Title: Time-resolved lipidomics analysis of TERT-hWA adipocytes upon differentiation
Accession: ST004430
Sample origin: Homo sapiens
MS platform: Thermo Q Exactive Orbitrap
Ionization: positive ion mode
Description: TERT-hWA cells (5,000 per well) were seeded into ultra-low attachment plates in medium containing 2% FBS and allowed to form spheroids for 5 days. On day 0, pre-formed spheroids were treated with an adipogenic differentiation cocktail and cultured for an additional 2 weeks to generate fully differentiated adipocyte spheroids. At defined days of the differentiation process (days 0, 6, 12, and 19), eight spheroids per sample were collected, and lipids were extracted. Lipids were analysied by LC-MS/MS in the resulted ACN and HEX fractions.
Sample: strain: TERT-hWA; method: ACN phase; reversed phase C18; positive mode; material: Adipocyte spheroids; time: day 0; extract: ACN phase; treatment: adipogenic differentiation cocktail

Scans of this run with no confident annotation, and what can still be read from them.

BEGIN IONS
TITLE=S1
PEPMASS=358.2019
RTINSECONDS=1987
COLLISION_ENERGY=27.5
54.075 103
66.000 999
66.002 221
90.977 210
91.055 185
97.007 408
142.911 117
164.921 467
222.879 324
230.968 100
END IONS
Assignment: Ion formula probably C21H28NO4+. This scan alone may not settle the call. Some main peaks are unassigned, so the spectrum may be mixed.

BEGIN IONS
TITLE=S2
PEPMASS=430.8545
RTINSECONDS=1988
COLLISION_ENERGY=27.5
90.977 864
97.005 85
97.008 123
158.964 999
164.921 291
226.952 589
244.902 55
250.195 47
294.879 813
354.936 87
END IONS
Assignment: Reads as inorganic or metal-containing ion. The spectrum may be mixed.

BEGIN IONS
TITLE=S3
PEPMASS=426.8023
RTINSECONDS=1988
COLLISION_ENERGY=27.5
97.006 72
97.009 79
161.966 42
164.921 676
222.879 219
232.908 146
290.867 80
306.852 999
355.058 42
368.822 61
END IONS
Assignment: Reads as inorganic or metal-containing ion.

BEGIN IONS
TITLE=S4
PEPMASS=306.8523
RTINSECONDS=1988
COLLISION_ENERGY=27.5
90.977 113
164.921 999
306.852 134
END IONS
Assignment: Reads as inorganic or metal-containing ion.

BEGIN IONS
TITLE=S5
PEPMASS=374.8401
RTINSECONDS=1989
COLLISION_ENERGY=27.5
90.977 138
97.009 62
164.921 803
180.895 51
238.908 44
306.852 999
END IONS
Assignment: Reads as inorganic or metal-containing ion.

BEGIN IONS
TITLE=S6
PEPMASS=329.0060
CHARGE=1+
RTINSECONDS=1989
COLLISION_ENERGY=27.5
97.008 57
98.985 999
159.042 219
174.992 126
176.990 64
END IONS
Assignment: Ion formula probably C9H19Cl3O4P+. What was isolated is the M+2 isotope of that ion.

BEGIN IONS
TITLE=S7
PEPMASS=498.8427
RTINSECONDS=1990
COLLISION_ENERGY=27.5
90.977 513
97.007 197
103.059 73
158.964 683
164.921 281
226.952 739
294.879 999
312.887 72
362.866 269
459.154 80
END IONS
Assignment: Reads as inorganic or metal-containing ion. The spectrum may be mixed.

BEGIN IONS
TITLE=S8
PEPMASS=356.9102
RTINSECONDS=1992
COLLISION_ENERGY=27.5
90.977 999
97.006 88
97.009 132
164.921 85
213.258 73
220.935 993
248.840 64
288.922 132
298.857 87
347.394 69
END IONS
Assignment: Reads as inorganic or metal-containing ion. This scan alone may not settle the call.

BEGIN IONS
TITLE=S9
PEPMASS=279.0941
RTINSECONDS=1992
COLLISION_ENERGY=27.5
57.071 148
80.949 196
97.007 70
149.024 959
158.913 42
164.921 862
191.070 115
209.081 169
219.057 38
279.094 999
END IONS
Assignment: Ion formula probably C18H16OP+. Some main peaks are unassigned, so the spectrum may be mixed. The spectrum may be mixed.

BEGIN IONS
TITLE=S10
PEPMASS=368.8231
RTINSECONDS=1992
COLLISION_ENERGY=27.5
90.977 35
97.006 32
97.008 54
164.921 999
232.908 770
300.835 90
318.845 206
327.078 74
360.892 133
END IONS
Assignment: Reads as inorganic or metal-containing ion. The spectrum may be mixed.

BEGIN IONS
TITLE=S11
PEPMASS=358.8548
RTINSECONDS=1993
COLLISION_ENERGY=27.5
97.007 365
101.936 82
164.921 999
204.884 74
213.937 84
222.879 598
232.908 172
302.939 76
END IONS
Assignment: Reads as inorganic or metal-containing ion.

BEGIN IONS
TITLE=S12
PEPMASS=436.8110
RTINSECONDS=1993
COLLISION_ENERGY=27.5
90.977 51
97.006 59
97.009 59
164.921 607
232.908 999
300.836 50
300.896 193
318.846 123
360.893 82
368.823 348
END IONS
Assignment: Reads as inorganic or metal-containing ion. The spectrum may be mixed.

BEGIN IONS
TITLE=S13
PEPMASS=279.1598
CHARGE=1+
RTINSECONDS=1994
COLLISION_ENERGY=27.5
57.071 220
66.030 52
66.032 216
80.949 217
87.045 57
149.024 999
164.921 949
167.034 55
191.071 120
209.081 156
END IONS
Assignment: Ion formula probably C16H23O4+. The spectrum may be mixed.
Assigned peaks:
  209.081: C11H13O4+
  191.071: C11H11O3+
  167.034: C8H7O4+
  149.024: C8H5O3+
  87.045: C4H7O2+
  57.071: C4H9+

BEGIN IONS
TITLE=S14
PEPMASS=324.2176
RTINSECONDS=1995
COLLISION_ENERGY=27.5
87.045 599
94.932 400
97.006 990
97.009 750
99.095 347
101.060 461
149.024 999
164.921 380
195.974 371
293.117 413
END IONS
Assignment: Ion formula C18H30NO4+; adduct and structure open. This scan alone may not settle the call. Some main peaks are unassigned, so the spectrum may be mixed.

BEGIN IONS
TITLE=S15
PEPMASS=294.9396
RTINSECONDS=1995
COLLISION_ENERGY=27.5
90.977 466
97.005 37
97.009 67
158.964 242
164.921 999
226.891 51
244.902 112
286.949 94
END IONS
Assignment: Reads as inorganic or metal-containing ion. The spectrum may be mixed.

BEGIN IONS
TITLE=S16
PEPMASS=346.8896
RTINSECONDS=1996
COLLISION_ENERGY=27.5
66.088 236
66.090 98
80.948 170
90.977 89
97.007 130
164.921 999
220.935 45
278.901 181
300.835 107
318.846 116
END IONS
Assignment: Reads as inorganic or metal-containing ion. The spectrum may be mixed.

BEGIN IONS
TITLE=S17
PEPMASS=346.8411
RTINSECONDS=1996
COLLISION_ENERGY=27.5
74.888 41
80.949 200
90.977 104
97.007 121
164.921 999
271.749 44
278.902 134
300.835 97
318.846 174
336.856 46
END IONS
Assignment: Reads as inorganic or metal-containing ion. The spectrum may be mixed.

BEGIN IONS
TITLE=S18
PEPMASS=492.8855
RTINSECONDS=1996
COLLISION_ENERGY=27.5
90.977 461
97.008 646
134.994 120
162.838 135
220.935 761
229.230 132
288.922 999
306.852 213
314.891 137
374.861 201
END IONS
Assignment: Reads as inorganic or metal-containing ion.

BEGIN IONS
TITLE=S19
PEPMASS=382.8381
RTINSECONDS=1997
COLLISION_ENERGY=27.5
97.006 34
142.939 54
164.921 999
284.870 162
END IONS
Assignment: Reads as inorganic or metal-containing ion.

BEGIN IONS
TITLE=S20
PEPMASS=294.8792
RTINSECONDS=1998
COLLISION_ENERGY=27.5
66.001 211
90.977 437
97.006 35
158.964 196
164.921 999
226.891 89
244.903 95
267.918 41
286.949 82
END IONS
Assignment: Reads as inorganic or metal-containing ion.

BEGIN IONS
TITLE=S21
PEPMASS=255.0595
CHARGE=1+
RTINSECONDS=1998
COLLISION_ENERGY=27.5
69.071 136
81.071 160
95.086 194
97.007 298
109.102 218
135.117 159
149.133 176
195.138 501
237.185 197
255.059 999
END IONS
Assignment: No annotation.

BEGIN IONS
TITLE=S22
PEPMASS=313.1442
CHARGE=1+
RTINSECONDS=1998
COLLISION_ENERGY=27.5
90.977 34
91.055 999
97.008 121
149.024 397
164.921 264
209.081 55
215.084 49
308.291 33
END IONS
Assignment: Likely Benzyl butyl phthalate, CCCCOC(=O)c1ccccc1C(=O)OCc1ccccc1 or a close isomer (C19H20O4, [M+H]+). This scan alone may not settle the call.
Chance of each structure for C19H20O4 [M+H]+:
  77% Benzyl butyl phthalate, CCCCOC(=O)c1ccccc1C(=O)OCc1ccccc1
  23% not listed
Assigned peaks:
  209.081: C11H13O4+
  149.024: C8H5O3+
  91.055: C7H7+

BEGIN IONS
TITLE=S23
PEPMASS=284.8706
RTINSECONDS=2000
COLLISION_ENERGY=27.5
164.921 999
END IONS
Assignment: Reads as inorganic or metal-containing ion.

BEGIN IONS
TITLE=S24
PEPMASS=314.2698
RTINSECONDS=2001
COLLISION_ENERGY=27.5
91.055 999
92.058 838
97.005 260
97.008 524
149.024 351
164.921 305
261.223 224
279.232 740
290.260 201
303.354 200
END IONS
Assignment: Tentatively the lipid FA 18:2;O (C18H32O3, [M+NH4]+). Some main peaks are unassigned, so the spectrum may be mixed. The spectrum may be mixed.

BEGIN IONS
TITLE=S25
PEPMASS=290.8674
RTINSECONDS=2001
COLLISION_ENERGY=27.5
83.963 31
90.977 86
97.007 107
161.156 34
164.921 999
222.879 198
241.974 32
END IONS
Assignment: Reads as inorganic or metal-containing ion.

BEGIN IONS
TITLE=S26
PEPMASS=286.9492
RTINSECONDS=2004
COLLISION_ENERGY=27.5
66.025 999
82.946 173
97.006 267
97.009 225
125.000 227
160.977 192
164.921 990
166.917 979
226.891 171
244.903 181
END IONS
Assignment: Reads as inorganic or metal-containing ion. The spectrum may be mixed.

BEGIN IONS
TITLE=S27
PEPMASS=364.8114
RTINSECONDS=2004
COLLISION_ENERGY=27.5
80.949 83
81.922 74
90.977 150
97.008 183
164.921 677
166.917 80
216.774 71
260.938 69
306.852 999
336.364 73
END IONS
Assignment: Reads as inorganic or metal-containing ion.

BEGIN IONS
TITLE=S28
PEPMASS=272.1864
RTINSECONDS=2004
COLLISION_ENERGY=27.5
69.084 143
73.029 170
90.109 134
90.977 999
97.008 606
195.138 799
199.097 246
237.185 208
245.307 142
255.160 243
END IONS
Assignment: Low-mass fragments fit 73.029 C3H5O2+. The spectrum may be mixed.

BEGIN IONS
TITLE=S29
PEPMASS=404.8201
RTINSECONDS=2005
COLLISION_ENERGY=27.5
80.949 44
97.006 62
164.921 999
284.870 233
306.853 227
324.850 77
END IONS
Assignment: Reads as inorganic or metal-containing ion.

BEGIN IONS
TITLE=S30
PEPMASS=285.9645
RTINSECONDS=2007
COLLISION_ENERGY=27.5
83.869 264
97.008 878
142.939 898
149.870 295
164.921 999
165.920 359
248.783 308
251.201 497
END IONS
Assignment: Reads as inorganic or metal-containing ion. This scan alone may not settle the call. The spectrum may be mixed.

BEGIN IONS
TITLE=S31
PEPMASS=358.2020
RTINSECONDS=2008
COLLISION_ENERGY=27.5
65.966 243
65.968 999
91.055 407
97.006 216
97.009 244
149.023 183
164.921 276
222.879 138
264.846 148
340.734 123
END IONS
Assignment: Ion formula probably C21H28NO4+. This scan alone may not settle the call. Some main peaks are unassigned, so the spectrum may be mixed.

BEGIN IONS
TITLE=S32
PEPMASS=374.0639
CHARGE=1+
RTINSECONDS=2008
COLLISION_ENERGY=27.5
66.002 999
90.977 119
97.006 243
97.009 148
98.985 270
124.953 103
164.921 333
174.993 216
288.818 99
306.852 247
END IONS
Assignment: Reads as inorganic or metal-containing ion. This scan alone may not settle the call.

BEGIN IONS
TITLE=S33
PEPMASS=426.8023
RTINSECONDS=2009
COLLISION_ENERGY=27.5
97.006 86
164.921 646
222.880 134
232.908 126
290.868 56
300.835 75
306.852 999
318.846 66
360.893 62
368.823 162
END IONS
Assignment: Reads as inorganic or metal-containing ion.

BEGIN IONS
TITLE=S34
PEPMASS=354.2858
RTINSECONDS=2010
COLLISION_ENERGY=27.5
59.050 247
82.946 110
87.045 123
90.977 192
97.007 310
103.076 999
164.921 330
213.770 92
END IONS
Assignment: Tentatively CCCCOCCOCCOCOCCOCCOCCCC (C17H36O6, [M+NH4]+). This scan alone may not settle the call.
Chance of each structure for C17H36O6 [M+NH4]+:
  56% CCCCOCCOCCOCOCCOCCOCCCC
  44% not listed
Assigned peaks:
  103.076: C5H11O2+
  87.045: C4H7O2+
  59.050: C3H7O+
